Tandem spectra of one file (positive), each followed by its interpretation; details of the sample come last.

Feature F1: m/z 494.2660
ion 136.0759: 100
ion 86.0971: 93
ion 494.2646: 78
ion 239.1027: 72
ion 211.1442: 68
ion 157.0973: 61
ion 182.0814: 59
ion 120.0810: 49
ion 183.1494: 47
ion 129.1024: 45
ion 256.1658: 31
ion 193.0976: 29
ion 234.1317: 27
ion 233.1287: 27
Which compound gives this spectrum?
Fragments with one fitting formula: 120.0810 C8H10N+, 86.0971 C5H12N+. Formula candidates: C23H41N3NaO5S+, score 0.15. RT = 241 s

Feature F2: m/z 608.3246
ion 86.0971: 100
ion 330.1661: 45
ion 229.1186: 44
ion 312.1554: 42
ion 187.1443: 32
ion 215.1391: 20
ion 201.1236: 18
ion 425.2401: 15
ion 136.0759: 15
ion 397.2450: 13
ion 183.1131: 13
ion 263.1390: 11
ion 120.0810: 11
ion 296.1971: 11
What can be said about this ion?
Fragments with one fitting formula: 120.0810 C8H10N+, 86.0971 C5H12N+. RT = 310 s

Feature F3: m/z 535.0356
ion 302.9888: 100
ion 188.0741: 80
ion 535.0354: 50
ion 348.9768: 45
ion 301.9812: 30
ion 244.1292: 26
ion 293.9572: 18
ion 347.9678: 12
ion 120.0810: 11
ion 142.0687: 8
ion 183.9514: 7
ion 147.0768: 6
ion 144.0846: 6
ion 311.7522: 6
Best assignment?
Fragments with one fitting formula: 147.0768 C5H11N2O3+, 120.0810 C8H10N+. RT = 221 s

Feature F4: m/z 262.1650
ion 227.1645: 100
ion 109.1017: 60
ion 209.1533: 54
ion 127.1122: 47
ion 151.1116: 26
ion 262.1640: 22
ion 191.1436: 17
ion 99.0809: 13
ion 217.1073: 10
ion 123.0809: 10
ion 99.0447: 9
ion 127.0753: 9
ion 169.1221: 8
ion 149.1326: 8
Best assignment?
Tentative composition C12H24NO5+. This spectrum alone may not be enough to confirm it. Some main peaks are unassigned, so the spectrum may be mixed. RT = 306 s

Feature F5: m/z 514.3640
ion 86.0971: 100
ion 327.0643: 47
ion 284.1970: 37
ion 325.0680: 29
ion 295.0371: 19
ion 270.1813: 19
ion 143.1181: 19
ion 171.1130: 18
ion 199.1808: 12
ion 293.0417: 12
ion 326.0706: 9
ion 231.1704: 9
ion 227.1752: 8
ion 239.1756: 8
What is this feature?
Fragments with one fitting formula: 86.0971 C5H12N+. RT = 319 s

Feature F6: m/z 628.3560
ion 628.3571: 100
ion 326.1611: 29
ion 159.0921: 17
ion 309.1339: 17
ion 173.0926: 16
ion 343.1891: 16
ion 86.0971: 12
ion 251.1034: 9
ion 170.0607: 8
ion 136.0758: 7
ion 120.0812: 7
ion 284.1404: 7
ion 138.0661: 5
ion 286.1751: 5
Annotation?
Fragments with one fitting formula: 173.0926 C7H13N2O3+, 159.0921 C10H11N2+, 138.0661 C6H8N3O+, 120.0812 C8H10N+, 86.0971 C5H12N+. Formula candidates: C29H50N5O10+, score 0.10. RT = 269 s

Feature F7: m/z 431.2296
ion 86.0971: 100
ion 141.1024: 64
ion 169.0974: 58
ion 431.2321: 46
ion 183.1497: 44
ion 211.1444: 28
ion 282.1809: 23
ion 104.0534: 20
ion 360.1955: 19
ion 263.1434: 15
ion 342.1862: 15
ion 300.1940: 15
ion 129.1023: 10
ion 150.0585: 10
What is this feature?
Tentative composition C22H31N4O5+. This ion alone may not settle the call. Confidence 0.61. RT = 244 s.
Peaks:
431.2321 = C22H31N4O5+ precursor
342.1862 = C22H22N4+•
263.1434 = C19H19O+
211.1444 = C11H19N2O2+
183.1497 = C10H19N2O+
169.0974 = C8H13N2O2+
141.1024 = C7H13N2O+
129.1023 = C6H13N2O+
86.0971 = C5H12N+

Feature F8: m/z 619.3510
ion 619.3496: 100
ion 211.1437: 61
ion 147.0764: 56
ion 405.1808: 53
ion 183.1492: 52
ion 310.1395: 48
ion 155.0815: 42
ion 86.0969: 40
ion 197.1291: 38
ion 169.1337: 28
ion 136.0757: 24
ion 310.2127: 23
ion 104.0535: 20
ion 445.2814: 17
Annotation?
Fragments with one fitting formula: 147.0764 C5H11N2O3+, 86.0969 C5H12N+. RT = 256 s

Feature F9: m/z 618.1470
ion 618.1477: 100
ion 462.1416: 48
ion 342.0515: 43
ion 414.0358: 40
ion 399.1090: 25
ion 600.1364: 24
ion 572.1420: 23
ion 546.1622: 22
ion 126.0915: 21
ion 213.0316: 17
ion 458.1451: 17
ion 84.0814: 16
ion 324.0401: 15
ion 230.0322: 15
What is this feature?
Neutral losses: H2O to 600.1364, CH2O2 to 572.1420. Formula candidates: C20H34N3O15P2+, score 0.83. Top candidate: [M+H]+ of C20H33N3O15P2. Assuming C20H34N3O15P2+: fragment formulas: 600.1364 C20H32N3O14P2+, 572.1420 C19H32N3O13P2+, 462.1416 C14H30N3O10P2+, 414.0358 C12H18NO11P2+, 213.0316 C9H10O4P+, 126.0915 C7H12NO+, 84.0814 C5H10N+. RT = 225 s

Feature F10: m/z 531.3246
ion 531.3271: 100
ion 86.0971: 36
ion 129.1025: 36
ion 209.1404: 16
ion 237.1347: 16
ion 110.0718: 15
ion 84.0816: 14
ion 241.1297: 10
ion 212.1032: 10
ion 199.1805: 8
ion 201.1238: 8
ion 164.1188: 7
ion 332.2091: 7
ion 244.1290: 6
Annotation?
Fragments with one fitting formula: 164.1188 C9H14N3+, 129.1025 C6H13N2O+, 110.0718 C5H8N3+, 86.0971 C5H12N+, 84.0816 C5H10N+. RT = 60 s

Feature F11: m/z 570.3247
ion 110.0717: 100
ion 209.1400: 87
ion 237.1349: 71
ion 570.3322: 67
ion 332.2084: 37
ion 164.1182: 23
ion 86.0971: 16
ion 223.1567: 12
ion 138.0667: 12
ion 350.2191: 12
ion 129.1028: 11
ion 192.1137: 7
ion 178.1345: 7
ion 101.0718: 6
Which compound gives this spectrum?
Fragments with one fitting formula: 164.1182 C9H14N3+, 138.0667 C6H8N3O+, 129.1028 C6H13N2O+, 110.0717 C5H8N3+, 101.0718 C4H9N2O+, 86.0971 C5H12N+. RT = 60 s

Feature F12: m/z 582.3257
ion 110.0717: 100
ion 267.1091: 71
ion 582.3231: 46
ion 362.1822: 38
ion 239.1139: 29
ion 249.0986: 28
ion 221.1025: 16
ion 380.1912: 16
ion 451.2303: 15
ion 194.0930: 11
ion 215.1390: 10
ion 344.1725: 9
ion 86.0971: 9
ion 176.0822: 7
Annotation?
Tentative composition C26H44N7O8+. Confidence 0.60. RT = 243 s.
Peaks:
582.3231 = C26H44N7O8+ precursor
451.2303 = C20H31N6O6+
380.1912 = C12H26N7O7+
221.1025 = C9H17O6+
215.1390 = C10H19N2O3+
194.0930 = C9H12N3O2+
176.0822 = C9H10N3O+
110.0717 = C5H8N3+
86.0971 = C5H12N+

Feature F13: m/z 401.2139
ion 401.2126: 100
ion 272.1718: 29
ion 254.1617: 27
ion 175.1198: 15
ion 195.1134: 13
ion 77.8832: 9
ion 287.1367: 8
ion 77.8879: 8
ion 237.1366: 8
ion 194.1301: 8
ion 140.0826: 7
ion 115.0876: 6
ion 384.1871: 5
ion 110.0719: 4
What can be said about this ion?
Neutral losses: C5H7NO3 to 272.1718. Fragments with one fitting formula: 140.0826 C6H10N3O+, 115.0876 C5H11N2O+. Formula candidates: C16H29N6O6+, score 0.20. RT = 134 s

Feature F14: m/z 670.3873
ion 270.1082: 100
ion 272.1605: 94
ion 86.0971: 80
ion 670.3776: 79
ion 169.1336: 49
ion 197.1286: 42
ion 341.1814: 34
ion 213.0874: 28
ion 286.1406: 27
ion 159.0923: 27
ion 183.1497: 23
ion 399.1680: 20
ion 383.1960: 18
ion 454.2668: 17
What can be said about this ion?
Fragments with one fitting formula: 159.0923 C10H11N2+, 86.0971 C5H12N+. RT = 281 s

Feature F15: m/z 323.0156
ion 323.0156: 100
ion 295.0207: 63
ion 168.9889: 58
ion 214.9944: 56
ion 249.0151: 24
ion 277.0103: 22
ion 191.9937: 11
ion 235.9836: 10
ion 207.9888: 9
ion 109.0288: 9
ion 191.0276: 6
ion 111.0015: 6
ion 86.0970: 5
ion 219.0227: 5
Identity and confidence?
Likely formula C13H10N2O4S2 ([M+H]+, ion C13H11N2O4S2+). Confidence 0.75. RT = 295 s.
Peaks:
323.0156 = C13H11N2O4S2+ precursor
295.0207 = C12H11N2O3S2+
277.0103 = C12H9N2O2S2+
249.0151 = C11H9N2OS2+
235.9836 = C10H6NO2S2+
219.0227 = C10H7N2O2S+
214.9944 = C7H7N2O2S2+
207.9888 = C9H6NOS2+
191.9937 = C9H6NS2+
191.0276 = C9H7N2OS+
168.9889 = C6H5N2S2+
111.0015 = C4H3N2S+
109.0288 = C6H5O2+

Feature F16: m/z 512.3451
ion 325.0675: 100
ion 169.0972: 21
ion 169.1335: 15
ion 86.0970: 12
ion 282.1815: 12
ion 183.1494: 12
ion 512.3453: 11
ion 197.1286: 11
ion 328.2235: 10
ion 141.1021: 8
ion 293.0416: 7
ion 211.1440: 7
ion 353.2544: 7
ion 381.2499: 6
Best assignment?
The ion is C25H46N5O6+. This scan alone may not settle the call. RT = 299 s

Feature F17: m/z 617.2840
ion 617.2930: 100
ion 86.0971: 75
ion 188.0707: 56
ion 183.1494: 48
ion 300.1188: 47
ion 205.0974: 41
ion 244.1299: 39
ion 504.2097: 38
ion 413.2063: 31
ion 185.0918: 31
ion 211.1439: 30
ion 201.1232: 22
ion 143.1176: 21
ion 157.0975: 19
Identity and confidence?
Fragments with one fitting formula: 86.0971 C5H12N+. RT = 286 s

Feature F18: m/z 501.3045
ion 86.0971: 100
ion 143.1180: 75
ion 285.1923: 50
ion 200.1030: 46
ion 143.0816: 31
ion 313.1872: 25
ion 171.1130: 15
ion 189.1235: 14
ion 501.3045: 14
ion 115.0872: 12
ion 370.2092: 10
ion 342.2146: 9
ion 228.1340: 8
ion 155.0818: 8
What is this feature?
Tentative composition C22H41N6O7+. Confidence 0.79. RT = 266 s.
Peaks:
501.3045 = C22H41N6O7+ precursor
370.2092 = C16H28N5O5+
342.2146 = C15H28N5O4+
313.1872 = C14H25N4O4+
285.1923 = C13H25N4O3+
200.1030 = C8H14N3O3+
189.1235 = C8H17N2O3+
171.1130 = C8H15N2O2+
155.0818 = C7H11N2O2+
143.1180 = C7H15N2O+
143.0816 = C6H11N2O2+
115.0872 = C5H11N2O+
86.0971 = C5H12N+

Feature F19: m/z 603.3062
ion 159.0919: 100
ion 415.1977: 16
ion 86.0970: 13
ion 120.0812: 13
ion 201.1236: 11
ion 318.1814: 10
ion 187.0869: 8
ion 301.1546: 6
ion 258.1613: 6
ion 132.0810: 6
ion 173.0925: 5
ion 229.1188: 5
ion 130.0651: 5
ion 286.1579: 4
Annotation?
Fragments with one fitting formula: 173.0925 C7H13N2O3+, 159.0919 C10H11N2+, 132.0810 C9H10N+, 120.0812 C8H10N+, 86.0970 C5H12N+. RT = 312 s

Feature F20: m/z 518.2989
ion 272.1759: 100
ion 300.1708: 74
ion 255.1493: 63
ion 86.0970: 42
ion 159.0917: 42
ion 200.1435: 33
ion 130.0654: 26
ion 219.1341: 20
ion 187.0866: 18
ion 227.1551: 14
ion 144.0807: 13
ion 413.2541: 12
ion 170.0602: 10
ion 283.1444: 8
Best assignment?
Likely formula C26H39N5O6 ([M+H]+, ion C26H40N5O6+). Likely class: Polypeptides. Confidence 0.90. RT = 307 s.
Peaks:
413.2541 = C20H35N3O6+•
300.1708 = C17H22N3O2+
283.1444 = C17H19N2O2+
272.1759 = C16H22N3O+
255.1493 = C16H19N2O+
227.1551 = C15H19N2+
219.1341 = C9H19N2O4+
200.1435 = C14H18N+
187.0866 = C11H11N2O+
170.0602 = C11H8NO+
159.0917 = C10H11N2+
144.0807 = C10H10N+
130.0654 = C9H8N+
86.0970 = C5H12N+

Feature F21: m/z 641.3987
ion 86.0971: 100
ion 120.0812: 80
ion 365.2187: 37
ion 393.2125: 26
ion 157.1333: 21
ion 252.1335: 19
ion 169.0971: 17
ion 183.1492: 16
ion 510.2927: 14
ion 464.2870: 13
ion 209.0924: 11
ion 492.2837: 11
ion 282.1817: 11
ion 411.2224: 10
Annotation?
Fragments with one fitting formula: 120.0812 C8H10N+, 86.0971 C5H12N+. RT = 306 s

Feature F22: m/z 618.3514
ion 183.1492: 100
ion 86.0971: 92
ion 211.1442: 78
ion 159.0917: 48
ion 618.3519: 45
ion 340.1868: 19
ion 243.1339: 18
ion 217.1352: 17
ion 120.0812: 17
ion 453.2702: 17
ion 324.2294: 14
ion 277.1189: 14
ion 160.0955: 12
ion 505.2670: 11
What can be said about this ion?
Fragments with one fitting formula: 159.0917 C10H11N2+, 120.0812 C8H10N+, 86.0971 C5H12N+. RT = 317 s

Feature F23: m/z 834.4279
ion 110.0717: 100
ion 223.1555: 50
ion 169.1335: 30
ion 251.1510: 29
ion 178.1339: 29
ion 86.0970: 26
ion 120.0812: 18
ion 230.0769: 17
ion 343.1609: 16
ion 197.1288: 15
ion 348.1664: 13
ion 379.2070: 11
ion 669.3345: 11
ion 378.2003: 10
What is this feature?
Fragments with one fitting formula: 120.0812 C8H10N+, 110.0717 C5H8N3+, 86.0970 C5H12N+. RT = 308 s

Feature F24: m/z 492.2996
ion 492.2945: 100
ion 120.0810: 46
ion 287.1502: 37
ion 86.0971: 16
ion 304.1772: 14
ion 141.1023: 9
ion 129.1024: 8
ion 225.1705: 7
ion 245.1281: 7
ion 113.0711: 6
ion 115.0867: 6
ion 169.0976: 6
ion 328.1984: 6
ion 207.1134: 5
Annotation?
Fragments with one fitting formula: 169.0976 C8H13N2O2+, 120.0810 C8H10N+, 115.0867 C5H11N2O+, 113.0711 C5H9N2O+, 86.0971 C5H12N+. RT = 234 s

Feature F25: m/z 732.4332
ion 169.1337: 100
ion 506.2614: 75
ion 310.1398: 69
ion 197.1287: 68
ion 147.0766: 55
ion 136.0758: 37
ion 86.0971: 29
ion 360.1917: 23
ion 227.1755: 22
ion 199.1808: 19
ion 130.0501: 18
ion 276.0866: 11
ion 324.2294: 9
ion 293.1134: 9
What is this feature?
Likely formula C36H57N7O9 ([M+H]+, ion C36H58N7O9+). Confidence 0.79. RT = 276 s.
Peaks:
506.2614 = C24H36N5O7+
324.2294 = C17H30N3O3+
293.1134 = C14H17N2O5+
227.1755 = C12H23N2O2+
199.1808 = C11H23N2O+
197.1287 = C10H17N2O2+
169.1337 = C9H17N2O+
147.0766 = C5H11N2O3+
136.0758 = C8H10NO+
130.0501 = C5H8NO3+
86.0971 = C5H12N+

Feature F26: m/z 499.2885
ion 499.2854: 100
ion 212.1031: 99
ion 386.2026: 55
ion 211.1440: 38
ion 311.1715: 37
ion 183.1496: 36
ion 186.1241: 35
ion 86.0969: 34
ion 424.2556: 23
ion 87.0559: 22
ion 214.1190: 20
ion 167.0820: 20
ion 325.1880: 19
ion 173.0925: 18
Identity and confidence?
Fragments with one fitting formula: 173.0925 C7H13N2O3+, 167.0820 C8H11N2O2+, 87.0559 C3H7N2O+, 86.0969 C5H12N+. RT = 229 s

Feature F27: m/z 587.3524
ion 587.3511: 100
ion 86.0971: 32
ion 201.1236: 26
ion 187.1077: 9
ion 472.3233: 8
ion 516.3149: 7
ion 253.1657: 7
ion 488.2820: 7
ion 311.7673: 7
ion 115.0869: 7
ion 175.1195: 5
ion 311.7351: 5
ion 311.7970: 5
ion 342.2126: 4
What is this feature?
Fragments with one fitting formula: 115.0869 C5H11N2O+, 86.0971 C5H12N+. RT = 221 s

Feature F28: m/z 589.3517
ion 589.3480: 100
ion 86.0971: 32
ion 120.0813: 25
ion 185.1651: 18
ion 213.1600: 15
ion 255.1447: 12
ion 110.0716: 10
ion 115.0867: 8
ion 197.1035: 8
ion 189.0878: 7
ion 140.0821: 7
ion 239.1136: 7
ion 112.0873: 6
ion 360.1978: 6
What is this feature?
Fragments with one fitting formula: 140.0821 C6H10N3O+, 120.0813 C8H10N+, 115.0867 C5H11N2O+, 112.0873 C5H10N3+, 110.0716 C5H8N3+, 86.0971 C5H12N+. RT = 247 s

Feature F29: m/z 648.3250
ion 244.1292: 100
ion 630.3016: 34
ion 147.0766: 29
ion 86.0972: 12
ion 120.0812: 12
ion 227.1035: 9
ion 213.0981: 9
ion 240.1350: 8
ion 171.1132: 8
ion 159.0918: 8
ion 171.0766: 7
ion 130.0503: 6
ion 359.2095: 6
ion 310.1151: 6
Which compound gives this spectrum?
Fragments with one fitting formula: 171.0766 C7H11N2O3+, 159.0918 C10H11N2+, 147.0766 C5H11N2O3+, 130.0503 C5H8NO3+, 120.0812 C8H10N+, 86.0972 C5H12N+. RT = 263 s

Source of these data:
Source: Escherichia coli
Acquired on: Q Exactive
Sample metadata: method: with iron addition; strain: Nissle; treatment: domoic acid; material: culture extract
Title: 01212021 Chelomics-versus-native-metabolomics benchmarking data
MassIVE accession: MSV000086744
